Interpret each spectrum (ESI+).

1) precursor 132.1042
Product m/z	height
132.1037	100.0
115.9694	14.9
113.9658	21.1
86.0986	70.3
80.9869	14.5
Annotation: C6H14NO2+; most likely C6H13NO2 as [M+H]+. No structure assigned. Estimated probability 0.75. tR 7.4 min.
Structure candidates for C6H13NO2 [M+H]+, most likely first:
- Isoleucine, CCC(C)C(N)C(=O)O 13%
- Leucine, CC(C)CC(N)C(=O)O 5%
- none of these 82%
Annotated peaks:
- 86.0986 = C5H12N+ loss of CH2O2
- 132.1037 = C6H14NO2+ precursor

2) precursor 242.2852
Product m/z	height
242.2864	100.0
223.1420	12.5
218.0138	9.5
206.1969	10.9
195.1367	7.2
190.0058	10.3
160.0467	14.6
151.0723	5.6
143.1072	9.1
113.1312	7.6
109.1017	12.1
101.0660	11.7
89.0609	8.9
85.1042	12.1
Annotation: Tentative composition C16H36N+. A better scan would help confirm this. tR 7.5 min.

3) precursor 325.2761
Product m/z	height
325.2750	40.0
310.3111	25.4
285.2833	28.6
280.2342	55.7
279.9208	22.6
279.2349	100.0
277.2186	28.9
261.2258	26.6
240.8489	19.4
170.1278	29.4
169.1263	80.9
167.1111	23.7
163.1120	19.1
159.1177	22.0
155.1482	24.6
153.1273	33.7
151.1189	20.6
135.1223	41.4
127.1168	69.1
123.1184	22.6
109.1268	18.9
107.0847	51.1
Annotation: Tentative composition C20H37O3+. tR 7.5 min.

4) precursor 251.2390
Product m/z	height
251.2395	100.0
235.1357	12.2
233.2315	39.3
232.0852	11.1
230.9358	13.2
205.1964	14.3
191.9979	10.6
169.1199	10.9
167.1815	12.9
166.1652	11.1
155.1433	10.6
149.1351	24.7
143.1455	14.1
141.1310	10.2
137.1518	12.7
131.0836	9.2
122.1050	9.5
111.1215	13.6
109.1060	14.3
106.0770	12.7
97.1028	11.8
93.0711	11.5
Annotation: Tentative composition C17H31O+. tR 7.5 min.

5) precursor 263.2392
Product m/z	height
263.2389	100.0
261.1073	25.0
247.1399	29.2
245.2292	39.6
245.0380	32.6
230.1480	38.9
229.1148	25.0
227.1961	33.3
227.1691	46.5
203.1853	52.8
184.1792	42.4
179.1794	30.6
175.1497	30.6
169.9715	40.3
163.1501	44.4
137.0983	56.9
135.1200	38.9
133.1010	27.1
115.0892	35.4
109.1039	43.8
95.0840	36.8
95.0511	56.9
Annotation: Tentative composition C18H31O+. Much of the strong signal is not assigned to this ion. tR 7.5 min.

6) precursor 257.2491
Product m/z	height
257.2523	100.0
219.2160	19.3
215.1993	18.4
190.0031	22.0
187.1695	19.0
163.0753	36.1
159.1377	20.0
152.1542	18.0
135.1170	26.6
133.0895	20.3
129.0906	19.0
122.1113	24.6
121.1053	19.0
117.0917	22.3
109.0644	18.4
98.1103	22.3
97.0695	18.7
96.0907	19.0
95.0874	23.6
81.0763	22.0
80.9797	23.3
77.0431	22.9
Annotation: Tentative composition C16H33O2+. tR 7.5 min.

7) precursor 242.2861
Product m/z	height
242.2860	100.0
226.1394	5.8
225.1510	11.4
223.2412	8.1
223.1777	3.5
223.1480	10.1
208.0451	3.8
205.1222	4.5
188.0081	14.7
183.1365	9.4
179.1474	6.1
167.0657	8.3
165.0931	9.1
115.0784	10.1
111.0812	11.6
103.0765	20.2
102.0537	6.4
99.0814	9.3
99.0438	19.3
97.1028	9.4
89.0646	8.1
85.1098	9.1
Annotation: Tentative composition C16H36N+. A better scan would help confirm this. tR 7.5 min.

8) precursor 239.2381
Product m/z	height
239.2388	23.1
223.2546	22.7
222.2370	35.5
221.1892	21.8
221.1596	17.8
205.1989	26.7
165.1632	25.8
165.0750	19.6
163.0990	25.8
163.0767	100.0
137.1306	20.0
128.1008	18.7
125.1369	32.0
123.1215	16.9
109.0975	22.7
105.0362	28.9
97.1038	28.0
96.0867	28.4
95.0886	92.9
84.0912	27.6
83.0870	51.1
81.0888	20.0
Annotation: C16H31O+; most likely C16H30O as [M+H]+. No structure assigned. Much of the strong signal is not assigned to this ion. tR 7.6 min.

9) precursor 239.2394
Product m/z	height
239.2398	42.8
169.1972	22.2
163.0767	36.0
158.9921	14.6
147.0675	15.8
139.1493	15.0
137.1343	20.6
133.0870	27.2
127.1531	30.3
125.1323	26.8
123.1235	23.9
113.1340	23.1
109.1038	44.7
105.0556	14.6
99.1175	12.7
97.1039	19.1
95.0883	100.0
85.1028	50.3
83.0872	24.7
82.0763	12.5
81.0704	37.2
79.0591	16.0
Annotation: Tentative composition C16H31O+. Much of the strong signal is not assigned to this ion. tR 7.7 min.

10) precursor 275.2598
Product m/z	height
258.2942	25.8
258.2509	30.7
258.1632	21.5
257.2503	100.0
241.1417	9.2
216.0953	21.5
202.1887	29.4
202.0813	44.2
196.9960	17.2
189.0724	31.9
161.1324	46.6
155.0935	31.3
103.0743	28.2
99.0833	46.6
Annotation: Composition C16H35O3+; not identified further. A better scan would help confirm this. Much of the strong signal is not assigned to this ion. tR 7.7 min.

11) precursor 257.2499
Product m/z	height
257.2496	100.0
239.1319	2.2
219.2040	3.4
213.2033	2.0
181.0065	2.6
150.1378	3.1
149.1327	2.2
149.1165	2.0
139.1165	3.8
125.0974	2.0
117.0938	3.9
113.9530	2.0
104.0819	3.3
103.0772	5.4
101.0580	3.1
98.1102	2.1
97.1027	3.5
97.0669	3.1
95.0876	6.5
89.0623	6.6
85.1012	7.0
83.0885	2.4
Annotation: Composition C16H33O2+; not identified further. tR 7.7 min.

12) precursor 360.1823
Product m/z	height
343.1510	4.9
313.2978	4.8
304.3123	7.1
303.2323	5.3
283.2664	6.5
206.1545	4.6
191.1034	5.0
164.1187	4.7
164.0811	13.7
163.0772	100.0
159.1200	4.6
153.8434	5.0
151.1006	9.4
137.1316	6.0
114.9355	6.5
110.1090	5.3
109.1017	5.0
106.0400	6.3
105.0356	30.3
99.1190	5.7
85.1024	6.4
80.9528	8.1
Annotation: Tentative composition C20H26NO5+. Estimated probability 0.88. tR 7.7 min.
Annotated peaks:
- 85.1024 = C6H13+
- 99.1190 = C7H15+
- 105.0356 = C7H5O+
- 109.1017 = C8H13+
- 163.0772 = C10H11O2+
- 206.1545 = C13H20NO+

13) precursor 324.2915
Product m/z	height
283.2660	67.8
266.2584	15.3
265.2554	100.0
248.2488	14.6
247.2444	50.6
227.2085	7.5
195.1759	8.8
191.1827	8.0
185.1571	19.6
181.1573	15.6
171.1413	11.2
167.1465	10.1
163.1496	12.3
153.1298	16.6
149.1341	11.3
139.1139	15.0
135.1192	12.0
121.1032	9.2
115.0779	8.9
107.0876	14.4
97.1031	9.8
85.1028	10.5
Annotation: Tentative composition C20H38NO2+. Estimated probability 0.64. tR 7.7 min.
Annotated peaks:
- 85.1028 = C6H13+
- 97.1031 = C7H13+
- 107.0876 = C8H11+
- 115.0779 = C6H11O2+
- 121.1032 = C9H13+
- 135.1192 = C10H15+
- 139.1139 = C9H15O+
- 149.1341 = C11H17+
- 153.1298 = C10H17O+
- 163.1496 = C12H19+
- 171.1413 = C10H19O2+
- 185.1571 = C11H21O2+
- 191.1827 = C14H23+
- 195.1759 = C13H23O+
- 247.2444 = C18H31+ loss of C2H7NO2
- 265.2554 = C18H33O+ loss of C2H5NO
- 283.2660 = C18H35O2+ loss of C2H3N

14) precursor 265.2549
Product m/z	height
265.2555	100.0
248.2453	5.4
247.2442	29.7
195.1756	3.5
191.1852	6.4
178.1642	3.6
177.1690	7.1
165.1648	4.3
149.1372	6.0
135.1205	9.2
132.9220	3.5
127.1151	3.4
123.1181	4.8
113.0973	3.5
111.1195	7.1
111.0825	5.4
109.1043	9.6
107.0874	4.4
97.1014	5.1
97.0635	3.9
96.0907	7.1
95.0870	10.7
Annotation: Composition C18H33O+; not identified further. Class: Fatty Acyls. Estimated probability 1.00. tR 7.8 min.
Annotated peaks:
- 95.0870 = C7H11+
- 97.1014 = C7H13+
- 107.0874 = C8H11+
- 111.0825 = C7H11O+
- 111.1195 = C8H15+
- 113.0973 = C7H13O+
- 123.1181 = C9H15+
- 165.1648 = C12H21+
- 195.1756 = C13H23O+ loss of C5H10
- 247.2442 = C18H31+ loss of H2O
- 265.2555 = C18H33O+ precursor

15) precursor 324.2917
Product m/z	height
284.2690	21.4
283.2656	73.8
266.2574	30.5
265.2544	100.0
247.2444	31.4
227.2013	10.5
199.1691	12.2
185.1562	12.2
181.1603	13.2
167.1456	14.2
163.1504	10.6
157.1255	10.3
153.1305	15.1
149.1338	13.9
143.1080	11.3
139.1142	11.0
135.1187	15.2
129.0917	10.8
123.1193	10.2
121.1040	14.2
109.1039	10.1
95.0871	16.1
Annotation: Tentative composition C20H38NO2+. Estimated probability 0.64. tR 7.8 min.
Annotated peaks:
- 95.0871 = C7H11+
- 121.1040 = C9H13+
- 123.1193 = C9H15+
- 129.0917 = C7H13O2+
- 135.1187 = C10H15+
- 139.1142 = C9H15O+
- 143.1080 = C8H15O2+
- 149.1338 = C11H17+
- 163.1504 = C12H19+
- 167.1456 = C11H19O+
- 181.1603 = C12H21O+
- 185.1562 = C11H21O2+
- 199.1691 = C12H23O2+
- 227.2013 = C14H27O2+ loss of C6H11N
- 247.2444 = C18H31+ loss of C2H7NO2
- 265.2544 = C18H33O+ loss of C2H5NO
- 283.2656 = C18H35O2+ loss of C2H3N

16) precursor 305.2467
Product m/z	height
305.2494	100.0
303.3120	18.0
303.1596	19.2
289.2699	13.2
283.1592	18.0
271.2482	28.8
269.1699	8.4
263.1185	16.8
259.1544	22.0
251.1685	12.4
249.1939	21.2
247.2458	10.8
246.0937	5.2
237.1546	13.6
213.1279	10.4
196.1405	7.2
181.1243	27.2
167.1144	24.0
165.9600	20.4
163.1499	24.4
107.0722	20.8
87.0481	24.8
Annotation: Composition C18H34NaO2+; not identified further. Another ion of the same compound would help confirm this. Much of the strong signal is not assigned to this ion. tR 7.8 min.

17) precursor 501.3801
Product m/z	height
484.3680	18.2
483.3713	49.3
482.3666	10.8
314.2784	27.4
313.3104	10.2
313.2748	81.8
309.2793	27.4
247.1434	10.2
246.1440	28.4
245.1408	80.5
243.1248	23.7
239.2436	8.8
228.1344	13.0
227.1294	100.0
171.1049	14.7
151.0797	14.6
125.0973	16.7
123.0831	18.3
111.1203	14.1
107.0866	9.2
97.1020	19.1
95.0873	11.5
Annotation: Tentative composition C28H53O7+. tR 7.8 min.
Annotated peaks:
- 95.0873 = C7H11+
- 97.1020 = C7H13+
- 107.0866 = C8H11+
- 123.0831 = C8H11O+
- 125.0973 = C8H13O+
- 171.1049 = C9H15O3+
- 227.1294 = C12H19O4+
- 243.1248 = C12H19O5+
- 245.1408 = C12H21O5+
- 309.2793 = C20H37O2+
- 313.2748 = C19H37O3+
- 313.3104 = C20H41O2+
- 483.3713 = C28H51O6+ loss of H2O

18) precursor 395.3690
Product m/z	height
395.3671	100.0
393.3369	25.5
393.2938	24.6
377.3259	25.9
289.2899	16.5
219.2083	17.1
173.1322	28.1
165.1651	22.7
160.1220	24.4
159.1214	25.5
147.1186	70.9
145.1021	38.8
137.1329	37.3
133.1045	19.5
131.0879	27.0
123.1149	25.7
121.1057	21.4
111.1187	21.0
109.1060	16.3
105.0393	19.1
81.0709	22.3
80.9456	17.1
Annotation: Tentative composition C29H47+. The call may need more than this one scan. Much of the strong signal is not assigned to this ion. tR 7.8 min.

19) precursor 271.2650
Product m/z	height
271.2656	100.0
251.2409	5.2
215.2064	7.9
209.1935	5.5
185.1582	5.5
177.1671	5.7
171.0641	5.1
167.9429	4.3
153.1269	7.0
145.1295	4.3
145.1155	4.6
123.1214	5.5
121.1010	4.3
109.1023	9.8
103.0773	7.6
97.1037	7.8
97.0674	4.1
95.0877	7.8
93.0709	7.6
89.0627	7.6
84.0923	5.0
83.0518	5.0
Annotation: Composition C17H35O2+; not identified further. tR 7.8 min.

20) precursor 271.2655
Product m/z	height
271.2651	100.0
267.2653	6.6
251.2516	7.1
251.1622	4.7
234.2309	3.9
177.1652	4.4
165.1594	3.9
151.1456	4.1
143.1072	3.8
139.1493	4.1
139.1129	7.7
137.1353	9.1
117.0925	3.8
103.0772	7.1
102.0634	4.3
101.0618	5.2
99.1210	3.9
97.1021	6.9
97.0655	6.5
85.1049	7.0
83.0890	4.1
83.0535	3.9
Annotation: Tentative composition C17H35O2+. tR 7.9 min.

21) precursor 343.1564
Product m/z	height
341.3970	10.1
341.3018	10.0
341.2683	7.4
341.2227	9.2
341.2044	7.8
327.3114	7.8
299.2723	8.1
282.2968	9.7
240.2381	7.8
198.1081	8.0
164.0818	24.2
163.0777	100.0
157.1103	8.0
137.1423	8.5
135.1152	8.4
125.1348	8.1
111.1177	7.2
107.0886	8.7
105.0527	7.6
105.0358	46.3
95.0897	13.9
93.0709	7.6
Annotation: Likely Di(propylene glycol) dibenzoate, CC(COCC(C)OC(=O)c1ccccc1)OC(=O)c1ccccc1 or a close isomer (C20H22O5, [M+H]+). Estimated probability 0.74. tR 7.9 min.
Structure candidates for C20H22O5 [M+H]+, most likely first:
- Di(propylene glycol) dibenzoate, CC(COCC(C)OC(=O)c1ccccc1)OC(=O)c1ccccc1 43%
- 3-(3-benzoyloxypropoxy)propyl benzoate, O=C(OCCCOCCCOC(=O)c1ccccc1)c1ccccc1 8%
- 2-(2-benzoyloxypropoxy)propyl benzoate, CC(COC(=O)c1ccccc1)OCC(C)OC(=O)c1ccccc1 7%
- none of these 42%
Annotated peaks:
- 93.0709 = C7H9+
- 105.0358 = C7H5O+
- 111.1177 = C8H15+
- 125.1348 = C9H17+
- 163.0777 = C10H11O2+

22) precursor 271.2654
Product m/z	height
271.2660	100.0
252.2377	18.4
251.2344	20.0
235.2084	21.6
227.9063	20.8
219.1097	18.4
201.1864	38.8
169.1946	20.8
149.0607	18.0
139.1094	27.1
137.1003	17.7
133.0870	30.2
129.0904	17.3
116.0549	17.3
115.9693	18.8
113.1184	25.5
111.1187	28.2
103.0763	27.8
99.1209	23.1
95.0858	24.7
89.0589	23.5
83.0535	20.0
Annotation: Tentative composition C17H35O2+. tR 7.9 min.

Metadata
Organism: Homo sapiens
MS platform: maXis
Preparation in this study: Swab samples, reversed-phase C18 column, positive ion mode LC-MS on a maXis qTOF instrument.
This injection: material: swab, nose; method: C18 column, positive mode, maXis
Project: Surferbiome Morocco
